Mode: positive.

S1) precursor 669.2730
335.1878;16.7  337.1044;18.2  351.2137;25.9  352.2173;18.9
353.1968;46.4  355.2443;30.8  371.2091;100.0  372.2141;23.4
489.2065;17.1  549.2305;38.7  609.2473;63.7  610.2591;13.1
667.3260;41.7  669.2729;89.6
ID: Likely formula C30H46O15 ([M+Na]+, ion C30H46NaO15+). RT = 329 s.
Annotated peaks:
  335.1878 = C19H27O5+
  489.2065 = C24H34NaO9+
  609.2473 = C28H42NaO13+ (C2H4O2 lost)
  669.2729 = precursor

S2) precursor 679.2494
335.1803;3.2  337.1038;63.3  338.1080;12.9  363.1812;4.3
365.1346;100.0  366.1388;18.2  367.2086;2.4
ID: Ranked ion formulas (unconfirmed): C29H43O18+ (97% of fragment height). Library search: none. RT = 247 s

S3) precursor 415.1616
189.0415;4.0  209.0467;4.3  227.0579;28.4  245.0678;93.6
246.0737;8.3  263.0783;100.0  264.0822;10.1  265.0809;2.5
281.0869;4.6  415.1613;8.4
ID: Ion formula probably C19H27O10+. Possibly formed in the source. RT = 212 s.
Annotated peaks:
  209.0467 = C10H9O5+
  227.0579 = C10H11O6+
  245.0678 = C10H13O7+
  263.0783 = C10H15O8+
  281.0869 = C10H17O9+
  415.1613 = precursor

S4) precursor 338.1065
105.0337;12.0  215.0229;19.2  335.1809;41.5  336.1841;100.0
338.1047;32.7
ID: Ion formula probably C18H18NaO5+. The selected precursor is its M+1 isotope peak. RT = 258 s

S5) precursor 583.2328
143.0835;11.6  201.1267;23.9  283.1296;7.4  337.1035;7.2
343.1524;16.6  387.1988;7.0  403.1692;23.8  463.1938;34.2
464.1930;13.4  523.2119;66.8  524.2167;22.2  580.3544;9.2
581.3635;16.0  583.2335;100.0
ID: Ion formula probably C26H40NaO13+. RT = 301 s.
Annotated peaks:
  283.1296 = C16H20NaO3+
  343.1524 = C18H24NaO5+
  403.1692 = C20H28NaO7+
  523.2119 = C24H36NaO11+ (C2H4O2 lost)
  583.2335 = precursor

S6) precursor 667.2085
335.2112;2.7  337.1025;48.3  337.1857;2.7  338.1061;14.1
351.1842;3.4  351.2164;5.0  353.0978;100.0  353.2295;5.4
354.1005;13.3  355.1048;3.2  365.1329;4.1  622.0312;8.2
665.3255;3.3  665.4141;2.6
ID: Ranked ion formulas (unconfirmed): C31H41O12P2+ (88% of fragment height). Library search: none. RT = 311 s

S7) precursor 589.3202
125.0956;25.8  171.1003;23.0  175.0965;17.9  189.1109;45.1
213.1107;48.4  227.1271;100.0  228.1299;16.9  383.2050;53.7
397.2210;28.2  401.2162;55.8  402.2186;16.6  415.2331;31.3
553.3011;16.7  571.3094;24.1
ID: Ion formula probably C29H49O12+. RT = 336 s.
Annotated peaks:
  125.0956 = C8H13O+
  171.1003 = C9H15O3+
  175.0965 = C8H15O4+
  189.1109 = C9H17O4+
  213.1107 = C11H17O4+
  227.1271 = C12H19O4+
  383.2050 = C20H31O7+
  397.2210 = C21H33O7+
  401.2162 = C20H33O8+
  415.2331 = C21H35O8+
  553.3011 = C29H45O10+ (2 H2O lost)
  571.3094 = C29H47O11+ (H2O lost)

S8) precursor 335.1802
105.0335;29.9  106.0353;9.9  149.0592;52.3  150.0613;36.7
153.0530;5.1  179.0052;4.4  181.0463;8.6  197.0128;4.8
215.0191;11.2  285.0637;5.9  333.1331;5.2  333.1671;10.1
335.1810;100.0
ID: Ion formula probably C17H28NaO5+. This ion alone may not settle the call. RT = 234 s.
Annotated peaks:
  105.0335 = C7H5O+
  181.0463 = C7H10NaO4+
  335.1810 = precursor

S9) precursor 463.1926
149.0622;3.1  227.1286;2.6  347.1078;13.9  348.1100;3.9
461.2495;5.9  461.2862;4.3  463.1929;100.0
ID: Ion formula probably C22H32NaO9+. This scan alone may not settle the call. RT = 320 s

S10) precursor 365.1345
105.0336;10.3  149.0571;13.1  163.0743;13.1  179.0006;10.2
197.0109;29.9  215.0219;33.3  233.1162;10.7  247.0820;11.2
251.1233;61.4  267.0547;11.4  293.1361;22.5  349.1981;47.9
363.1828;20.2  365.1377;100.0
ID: Ion formula probably C20H22NaO5+. This scan alone may not settle the call. RT = 228 s

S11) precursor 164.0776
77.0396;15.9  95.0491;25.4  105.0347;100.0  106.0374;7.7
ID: The ion is C10H11O2+. The selected precursor is its M+1 isotope peak. RT = 266 s

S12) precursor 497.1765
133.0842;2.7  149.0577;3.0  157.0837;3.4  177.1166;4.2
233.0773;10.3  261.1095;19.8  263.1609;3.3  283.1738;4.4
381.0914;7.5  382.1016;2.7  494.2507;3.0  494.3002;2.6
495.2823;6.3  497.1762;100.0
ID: Likely formula C25H30O9 ([M+Na]+, ion C25H30NaO9+). Likely class: Benzene and substituted derivatives. This scan alone may not settle the call. RT = 337 s.
Annotated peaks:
  149.0577 = C7H10NaO2+
  157.0837 = C6H14NaO3+
  233.0773 = C11H14NaO4+
  261.1095 = C13H18NaO4+
  263.1609 = C14H24NaO3+
  381.0914 = C19H18NaO7+
  497.1762 = precursor

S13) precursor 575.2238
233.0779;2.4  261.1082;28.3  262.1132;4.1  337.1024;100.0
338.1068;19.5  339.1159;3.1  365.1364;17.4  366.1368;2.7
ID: Ion formula probably C31H36NaO9+. RT = 268 s.
Annotated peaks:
  261.1082 = C13H18NaO4+
  337.1024 = C18H18NaO5+

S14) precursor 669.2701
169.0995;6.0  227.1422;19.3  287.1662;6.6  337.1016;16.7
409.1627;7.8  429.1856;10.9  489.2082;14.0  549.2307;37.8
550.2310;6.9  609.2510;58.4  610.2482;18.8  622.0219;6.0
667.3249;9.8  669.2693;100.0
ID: Ion formula probably C30H46NaO15+. RT = 322 s.
Annotated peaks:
  287.1662 = C18H23O3+
  429.1856 = C22H30NaO7+
  489.2082 = C24H34NaO9+
  609.2510 = C28H42NaO13+ (C2H4O2 lost)
  669.2693 = precursor

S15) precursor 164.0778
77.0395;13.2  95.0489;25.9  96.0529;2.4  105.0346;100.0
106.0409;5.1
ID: The ion is C10H11O2+. The selected precursor is its M+1 isotope peak. RT = 273 s

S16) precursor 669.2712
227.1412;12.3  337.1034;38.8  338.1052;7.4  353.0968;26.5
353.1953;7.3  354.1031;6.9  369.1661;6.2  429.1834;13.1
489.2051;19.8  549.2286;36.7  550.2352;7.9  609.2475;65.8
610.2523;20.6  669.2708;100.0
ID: Ion formula probably C30H46NaO15+. This scan alone may not settle the call. RT = 321 s.
Annotated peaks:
  369.1661 = C20H26NaO5+
  489.2051 = C24H34NaO9+
  609.2475 = C28H42NaO13+ (C2H4O2 lost)
  669.2708 = precursor

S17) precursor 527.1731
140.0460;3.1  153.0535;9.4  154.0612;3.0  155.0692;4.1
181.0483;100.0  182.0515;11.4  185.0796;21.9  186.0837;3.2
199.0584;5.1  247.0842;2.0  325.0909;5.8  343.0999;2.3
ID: [M+H]+ of C24H30O13; a weak lead is COc1cc(C(=O)OCC2OC(Oc3cc(OC)c(OC)c(OC)c3)C(O)C(O)C2O)cc(OC)c1O or something close to it. Likely class: Tannins. RT = 225 s.
Ranked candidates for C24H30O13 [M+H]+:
  COc1cc(C(=O)OCC2OC(Oc3cc(OC)c(OC)c(OC)c3)C(O)C(O)C2O)cc(OC)c1O: 0.12
  COc1cc(OC)c(OC2OC(COC(=O)c3cc(OC)c(O)c(OC)c3)C(O)C(O)C2O)c(OC)c1 (in silico): 0.04
  something else: 0.84
Annotated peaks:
  153.0535 = C8H9O3+
  155.0692 = C8H11O3+
  181.0483 = C9H9O4+
  185.0796 = C9H13O4+
  199.0584 = C9H11O5+
  325.0909 = C15H17O8+

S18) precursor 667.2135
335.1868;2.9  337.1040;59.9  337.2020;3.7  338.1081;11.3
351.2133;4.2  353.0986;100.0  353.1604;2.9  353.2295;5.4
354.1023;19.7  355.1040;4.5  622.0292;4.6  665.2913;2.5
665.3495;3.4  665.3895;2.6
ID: Ranked ion formulas (unconfirmed): C27H39O19+ (84% of fragment height). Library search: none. RT = 310 s

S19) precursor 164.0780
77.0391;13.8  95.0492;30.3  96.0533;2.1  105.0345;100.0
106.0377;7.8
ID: The ion is C10H11O2+. The selected precursor is its M+1 isotope peak. RT = 266 s

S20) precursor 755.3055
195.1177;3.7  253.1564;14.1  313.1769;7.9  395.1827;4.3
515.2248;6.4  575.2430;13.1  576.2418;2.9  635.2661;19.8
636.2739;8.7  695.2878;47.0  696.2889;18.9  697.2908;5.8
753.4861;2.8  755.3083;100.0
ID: Ion formula probably C34H52NaO17+. RT = 329 s.
Annotated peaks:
  195.1177 = C15H15+
  515.2248 = C26H36NaO9+
  575.2430 = C28H40NaO11+
  695.2878 = C32H48NaO15+ (C2H4O2 lost)
  755.3083 = precursor

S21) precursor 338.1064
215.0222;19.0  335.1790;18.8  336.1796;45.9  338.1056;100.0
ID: Ion formula probably C18H18NaO5+. The selected precursor is its M+1 isotope peak. RT = 253 s

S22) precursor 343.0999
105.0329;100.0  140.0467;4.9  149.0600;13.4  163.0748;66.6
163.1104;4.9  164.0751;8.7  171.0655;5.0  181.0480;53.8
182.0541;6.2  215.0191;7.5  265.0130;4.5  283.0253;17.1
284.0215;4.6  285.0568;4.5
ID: Likely formula C15H20O10 ([M+H-H2O]+, ion C15H19O9+). This scan alone may not settle the call. RT = 225 s.
Ranked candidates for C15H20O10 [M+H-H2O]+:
  COc1cc(C(=O)OCC2OC(O)C(O)C(O)C2O)cc(OC)c1O: 0.24
  Benzoic acid + 1O, 2MeO, O-Hex, COc1cc(C(=O)OC2OC(CO)C(O)C(O)C2O)cc(OC)c1O: 0.07
  COc1cc(C(=O)OC2C(O)OC(CO)C(O)C2O)cc(OC)c1O: 0.04
  COc1cc(C(=O)OC2C(O)C(O)OC(CO)C2O)cc(OC)c1O (in silico): 0.03
  something else: 0.62
Annotated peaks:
  105.0329 = C7H5O+
  149.0600 = C9H9O2+
  163.0748 = C10H11O2+
  163.1104 = C11H15O+
  171.0655 = C8H11O4+
  181.0480 = C9H9O4+
  215.0191 = C8H7O7+

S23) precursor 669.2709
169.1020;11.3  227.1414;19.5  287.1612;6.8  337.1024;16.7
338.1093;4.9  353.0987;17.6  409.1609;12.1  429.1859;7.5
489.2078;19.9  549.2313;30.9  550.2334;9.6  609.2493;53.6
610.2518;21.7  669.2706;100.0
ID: Ion formula probably C30H46NaO15+. RT = 318 s.
Annotated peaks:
  169.1020 = C13H13+
  287.1612 = C16H24NaO3+
  429.1859 = C22H30NaO7+
  489.2078 = C24H34NaO9+
  609.2493 = C28H42NaO13+ (C2H4O2 lost)
  669.2706 = precursor

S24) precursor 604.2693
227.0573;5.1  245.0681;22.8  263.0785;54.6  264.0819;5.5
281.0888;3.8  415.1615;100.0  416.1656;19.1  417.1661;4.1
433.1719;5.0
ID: Likely formula C30H39N5O7 ([M+Na]+, ion C30H39N5NaO7+). This ion alone may not settle the call. RT = 211 s

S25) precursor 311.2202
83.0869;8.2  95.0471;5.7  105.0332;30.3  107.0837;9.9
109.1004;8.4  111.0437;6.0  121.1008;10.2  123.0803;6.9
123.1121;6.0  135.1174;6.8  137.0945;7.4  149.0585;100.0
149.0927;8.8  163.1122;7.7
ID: Ion formula probably C18H31O4+. RT = 295 s.
Annotated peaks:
  83.0869 = C6H11+
  105.0332 = C7H5O+
  109.1004 = C8H13+
  111.0437 = C6H7O2+
  121.1008 = C9H13+
  123.0803 = C8H11O+
  135.1174 = C10H15+
  137.0945 = C9H13O+
  149.0585 = C9H9O2+
  163.1122 = C11H15O+

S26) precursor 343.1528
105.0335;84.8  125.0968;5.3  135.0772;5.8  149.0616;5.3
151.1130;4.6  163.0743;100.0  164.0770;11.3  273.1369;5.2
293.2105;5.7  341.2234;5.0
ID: [M+H]+ of C20H22O5; best candidate, uncertain: Di(propylene glycol) dibenzoate, CC(COCC(C)OC(=O)c1ccccc1)OC(=O)c1ccccc1. Likely class: Benzene and substituted derivatives. RT = 297 s.
Ranked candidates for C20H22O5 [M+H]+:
  Di(propylene glycol) dibenzoate, CC(COCC(C)OC(=O)c1ccccc1)OC(=O)c1ccccc1: 0.60
  2-(2-benzoyloxypropoxy)propyl benzoate, CC(COC(=O)c1ccccc1)OCC(C)OC(=O)c1ccccc1: 0.11
  3-(3-benzoyloxypropoxy)propyl benzoate, O=C(OCCCOCCCOC(=O)c1ccccc1)c1ccccc1: 0.10
  2-(1-benzoyloxypropan-2-yloxy)propyl benzoate, CC(COC(=O)c1ccccc1)OC(C)COC(=O)c1ccccc1: 0.09
  something else: 0.10
Annotated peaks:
  105.0335 = C7H5O+
  125.0968 = C8H13O+
  149.0616 = C9H9O2+
  151.1130 = C10H15O+
  163.0743 = C10H11O2+

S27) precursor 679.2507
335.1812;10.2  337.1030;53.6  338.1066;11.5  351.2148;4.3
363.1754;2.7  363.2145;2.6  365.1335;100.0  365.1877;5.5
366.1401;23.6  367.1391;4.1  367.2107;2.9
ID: Ranked ion formulas (unconfirmed): C29H43O18+ (97% of fragment height). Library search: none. RT = 260 s

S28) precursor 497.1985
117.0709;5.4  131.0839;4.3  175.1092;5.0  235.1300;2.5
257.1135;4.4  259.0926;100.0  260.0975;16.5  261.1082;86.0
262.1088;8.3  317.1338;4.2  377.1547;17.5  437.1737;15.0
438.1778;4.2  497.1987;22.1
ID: Likely formula C22H34O11 ([M+Na]+, ion C22H34NaO11+). This scan alone may not settle the call. RT = 287 s.
Annotated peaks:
  117.0709 = C9H9+
  175.1092 = C10H16NaO+
  257.1135 = C14H18NaO3+
  259.0926 = C13H16NaO4+
  261.1082 = C13H18NaO4+
  317.1338 = C16H22NaO5+
  377.1547 = C18H26NaO7+
  497.1987 = precursor

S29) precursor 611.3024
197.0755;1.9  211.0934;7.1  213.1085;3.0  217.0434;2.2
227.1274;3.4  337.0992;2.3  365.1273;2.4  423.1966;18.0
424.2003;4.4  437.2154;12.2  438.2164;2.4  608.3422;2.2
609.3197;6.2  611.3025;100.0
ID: Ion formula probably C29H48NaO12+. RT = 338 s.
Annotated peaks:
  211.0934 = C9H16NaO4+
  213.1085 = C9H18NaO4+
  423.1966 = C20H32NaO8+
  611.3025 = precursor

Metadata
Organism or sample type: Homo sapiens
Instrument: maXis
Study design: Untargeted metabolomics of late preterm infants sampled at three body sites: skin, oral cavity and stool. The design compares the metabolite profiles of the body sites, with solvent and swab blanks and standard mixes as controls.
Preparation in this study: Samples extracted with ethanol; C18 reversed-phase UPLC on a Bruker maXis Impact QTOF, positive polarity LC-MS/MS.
Material: skin swab
Clinical group: healthy late preterm infant
Method: C18 RP-UPLC maXis Impact positive mode
MassIVE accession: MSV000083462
